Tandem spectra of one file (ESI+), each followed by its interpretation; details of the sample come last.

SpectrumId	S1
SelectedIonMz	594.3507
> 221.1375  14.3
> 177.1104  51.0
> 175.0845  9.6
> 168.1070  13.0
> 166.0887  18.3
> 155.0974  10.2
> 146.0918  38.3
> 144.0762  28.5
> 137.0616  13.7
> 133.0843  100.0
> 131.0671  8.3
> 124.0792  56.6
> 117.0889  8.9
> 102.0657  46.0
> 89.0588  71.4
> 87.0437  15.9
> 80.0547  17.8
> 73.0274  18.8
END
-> By mass alone: 89.0588 C4H9O2+, 87.0437 C4H7O2+, 73.0274 C3H5O2+. No formula scored well. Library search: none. Elutes at 5.0 min.

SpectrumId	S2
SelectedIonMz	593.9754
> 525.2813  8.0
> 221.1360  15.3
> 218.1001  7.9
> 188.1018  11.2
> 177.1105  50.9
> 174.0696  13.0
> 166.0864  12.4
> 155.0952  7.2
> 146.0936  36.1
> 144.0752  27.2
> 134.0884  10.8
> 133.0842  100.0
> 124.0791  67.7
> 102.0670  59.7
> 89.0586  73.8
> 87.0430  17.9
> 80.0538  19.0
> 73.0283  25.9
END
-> By mass alone: 89.0586 C4H9O2+, 87.0430 C4H7O2+, 73.0283 C3H5O2+. No formula scored well. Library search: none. Elutes at 5.0 min.

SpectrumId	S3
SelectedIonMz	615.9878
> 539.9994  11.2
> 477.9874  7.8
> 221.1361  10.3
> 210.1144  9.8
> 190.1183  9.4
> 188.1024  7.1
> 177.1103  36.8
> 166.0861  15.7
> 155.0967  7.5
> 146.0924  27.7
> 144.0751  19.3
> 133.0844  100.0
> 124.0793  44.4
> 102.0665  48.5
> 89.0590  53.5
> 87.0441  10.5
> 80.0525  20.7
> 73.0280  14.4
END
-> By mass alone: 89.0590 C4H9O2+, 73.0280 C3H5O2+. No formula scored well. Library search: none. Elutes at 5.0 min.

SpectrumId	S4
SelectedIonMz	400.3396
> 400.3391  100.0 "C23H46NO4+ (precursor)"
> 342.2711  7.1
> 341.2687  23.4
> 284.2657  4.7
> 239.2362  4.9
> 144.0993  30.7
> 133.9666  5.9
> 115.9567  7.9
> 109.1013  4.2
> 86.0305  4.3
> 85.0274  97.6 "C4H5O2+"
END
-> Composition C23H46NO4+; not identified further. This scan alone may not settle the call. Elutes at 6.5 min.

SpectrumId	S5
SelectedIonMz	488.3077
> 488.3022  6.5 "C23H48NNaO6P+ (precursor)"
> 446.2676  21.9
> 445.2662  100.0 "C21H43NaO6P+"
> 428.2577  5.7
> 427.2530  11.0 "C21H41NaO5P+"
> 365.2988  5.1 "C21H42NaO3+"
> 294.3146  7.1
> 194.9994  5.4
> 186.9691  5.4
> 176.9882  30.1
> 145.9953  11.9
END
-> A weak lead: LPE O-18:1, C23H48NO6P, [M+Na]+. This scan alone may not settle the call. Elutes at 6.8 min.

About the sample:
Organism: Homo sapiens
Acquired on: impact
Study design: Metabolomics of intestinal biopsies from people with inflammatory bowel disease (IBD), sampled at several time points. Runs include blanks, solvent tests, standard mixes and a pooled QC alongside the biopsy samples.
This injection: clinical group: inflammatory bowel disease; material: intestinal biopsy
Repository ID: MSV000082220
